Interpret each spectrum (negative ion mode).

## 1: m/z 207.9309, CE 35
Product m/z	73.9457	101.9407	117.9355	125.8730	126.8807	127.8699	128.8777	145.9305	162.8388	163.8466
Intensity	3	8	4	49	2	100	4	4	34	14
Reads as inorganic or metal-containing ion. The spectrum may be mixed. It comes off at 76 s.

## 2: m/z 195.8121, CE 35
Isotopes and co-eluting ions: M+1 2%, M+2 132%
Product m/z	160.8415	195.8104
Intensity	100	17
Reads as inorganic or metal-containing ion. It comes off at 77 s.

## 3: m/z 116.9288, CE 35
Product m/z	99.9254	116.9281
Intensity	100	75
Reads as inorganic or metal-containing ion. This scan alone may not settle the call. It comes off at 78 s.

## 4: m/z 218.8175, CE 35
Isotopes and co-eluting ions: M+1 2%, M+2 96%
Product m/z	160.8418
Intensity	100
Reads as inorganic or metal-containing ion. This scan alone may not settle the call. It comes off at 78 s.

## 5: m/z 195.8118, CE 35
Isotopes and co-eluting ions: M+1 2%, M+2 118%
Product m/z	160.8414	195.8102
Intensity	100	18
Reads as inorganic or metal-containing ion. It comes off at 80 s.

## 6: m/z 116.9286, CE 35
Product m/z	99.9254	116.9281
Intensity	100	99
Reads as inorganic or metal-containing ion. This scan alone may not settle the call. It comes off at 82 s.

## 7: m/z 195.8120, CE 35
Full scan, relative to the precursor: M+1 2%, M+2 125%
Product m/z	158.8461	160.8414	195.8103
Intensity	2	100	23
Reads as inorganic or metal-containing ion. It comes off at 83 s.

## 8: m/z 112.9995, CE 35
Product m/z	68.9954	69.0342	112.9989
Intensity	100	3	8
Ion formula C3HN2O3-; adduct and structure open. Some main peaks are unassigned, so the spectrum may be mixed. The spectrum may be mixed. It comes off at 85 s.

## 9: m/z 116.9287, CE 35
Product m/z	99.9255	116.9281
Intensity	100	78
Reads as inorganic or metal-containing ion. This scan alone may not settle the call. It comes off at 86 s.

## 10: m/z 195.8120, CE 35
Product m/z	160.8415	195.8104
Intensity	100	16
Reads as inorganic or metal-containing ion. It comes off at 86 s.

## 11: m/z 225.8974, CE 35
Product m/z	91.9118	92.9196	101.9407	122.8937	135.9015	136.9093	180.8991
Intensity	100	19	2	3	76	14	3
Reads as inorganic or metal-containing ion. It comes off at 86 s.

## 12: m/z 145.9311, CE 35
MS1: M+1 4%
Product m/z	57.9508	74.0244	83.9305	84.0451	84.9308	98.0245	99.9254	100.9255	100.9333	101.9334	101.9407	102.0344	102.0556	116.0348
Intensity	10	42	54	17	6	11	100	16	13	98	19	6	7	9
Reads as inorganic or metal-containing ion. It comes off at 88 s.

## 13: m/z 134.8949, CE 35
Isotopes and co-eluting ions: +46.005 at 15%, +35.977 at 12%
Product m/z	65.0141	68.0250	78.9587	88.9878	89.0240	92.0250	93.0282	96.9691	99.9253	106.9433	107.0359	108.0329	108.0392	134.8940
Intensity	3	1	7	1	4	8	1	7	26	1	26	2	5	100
No annotation. It comes off at 88 s.

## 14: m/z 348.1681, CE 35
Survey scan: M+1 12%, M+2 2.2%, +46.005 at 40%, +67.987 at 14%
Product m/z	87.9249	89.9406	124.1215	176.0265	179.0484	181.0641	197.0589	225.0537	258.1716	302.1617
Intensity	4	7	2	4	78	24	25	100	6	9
Not annotated. It comes off at 89 s.

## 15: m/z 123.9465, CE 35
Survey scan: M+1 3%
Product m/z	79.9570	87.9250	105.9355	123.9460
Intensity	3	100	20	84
Reads as inorganic or metal-containing ion. It comes off at 89 s.

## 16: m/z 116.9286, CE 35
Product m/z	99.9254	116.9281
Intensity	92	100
Reads as inorganic or metal-containing ion. This scan alone may not settle the call. It comes off at 90 s.

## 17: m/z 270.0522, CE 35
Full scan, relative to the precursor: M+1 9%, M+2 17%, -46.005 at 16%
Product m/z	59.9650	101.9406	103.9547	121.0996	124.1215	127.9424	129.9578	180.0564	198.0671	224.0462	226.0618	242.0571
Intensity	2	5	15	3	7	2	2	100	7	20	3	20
annotation	-	-	-	-	-	-	-	C11H6N3- (C2H2O4 lost)	C11H8N3O- (C2O3 lost)	-	-	C12H8N3O3- (CO lost)
Best ion formula, uncertain: C13H8N3O4-. It comes off at 90 s.

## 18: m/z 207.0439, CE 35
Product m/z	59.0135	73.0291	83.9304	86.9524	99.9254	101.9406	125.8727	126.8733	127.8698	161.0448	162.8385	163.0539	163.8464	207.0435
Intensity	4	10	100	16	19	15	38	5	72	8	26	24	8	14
Reads as inorganic or metal-containing ion. It comes off at 90 s.

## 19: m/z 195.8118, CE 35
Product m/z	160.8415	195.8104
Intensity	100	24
Reads as inorganic or metal-containing ion. It comes off at 92 s.

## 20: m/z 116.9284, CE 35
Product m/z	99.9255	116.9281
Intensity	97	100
Reads as inorganic or metal-containing ion. This scan alone may not settle the call. It comes off at 93 s.

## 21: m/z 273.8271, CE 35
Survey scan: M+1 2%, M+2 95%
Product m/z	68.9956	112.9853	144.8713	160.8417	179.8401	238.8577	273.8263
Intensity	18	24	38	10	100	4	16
Reads as inorganic or metal-containing ion. It comes off at 94 s.

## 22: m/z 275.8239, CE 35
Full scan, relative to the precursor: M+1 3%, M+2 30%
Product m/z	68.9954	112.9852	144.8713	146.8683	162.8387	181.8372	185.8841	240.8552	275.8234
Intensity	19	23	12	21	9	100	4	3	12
Reads as inorganic or metal-containing ion. It comes off at 94 s.

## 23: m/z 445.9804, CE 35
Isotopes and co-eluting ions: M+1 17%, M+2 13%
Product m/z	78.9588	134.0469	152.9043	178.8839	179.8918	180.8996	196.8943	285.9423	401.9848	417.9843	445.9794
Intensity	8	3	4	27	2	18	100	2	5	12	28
Reads as inorganic or metal-containing ion. It comes off at 96 s.

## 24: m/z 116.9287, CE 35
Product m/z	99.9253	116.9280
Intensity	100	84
Reads as inorganic or metal-containing ion. This scan alone may not settle the call. It comes off at 97 s.

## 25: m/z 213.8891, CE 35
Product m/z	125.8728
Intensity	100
Reads as inorganic or metal-containing ion. This scan alone may not settle the call. It comes off at 99 s.

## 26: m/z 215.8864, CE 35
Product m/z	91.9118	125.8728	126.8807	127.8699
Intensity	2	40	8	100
Reads as inorganic or metal-containing ion. It comes off at 99 s.

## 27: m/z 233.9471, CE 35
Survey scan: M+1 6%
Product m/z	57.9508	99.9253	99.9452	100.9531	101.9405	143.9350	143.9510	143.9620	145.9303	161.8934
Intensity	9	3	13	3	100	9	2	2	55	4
Reads as inorganic or metal-containing ion. It comes off at 100 s.

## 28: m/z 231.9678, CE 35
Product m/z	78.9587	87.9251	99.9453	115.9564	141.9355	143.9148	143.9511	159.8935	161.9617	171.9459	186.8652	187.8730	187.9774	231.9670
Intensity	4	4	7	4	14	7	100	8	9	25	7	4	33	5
Reads as inorganic or metal-containing ion. It comes off at 100 s.

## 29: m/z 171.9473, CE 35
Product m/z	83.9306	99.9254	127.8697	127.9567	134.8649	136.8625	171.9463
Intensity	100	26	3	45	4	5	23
Reads as inorganic or metal-containing ion. It comes off at 100 s.

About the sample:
Sample origin: Homo sapiens
Mass spectrometer: Thermo Orbitrap Fusion Lumos Tribrid
Clinical group: leukemia
Material: pre-infusion CD19 CAR-T cells
Method: reversed-phase negative mode
This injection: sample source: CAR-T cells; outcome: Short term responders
Title: Immunometabolic determinants of long-term response in preinfusion CAR-T cells of the leukemia patients receiving CD19 CAR T cell therapy
Accession: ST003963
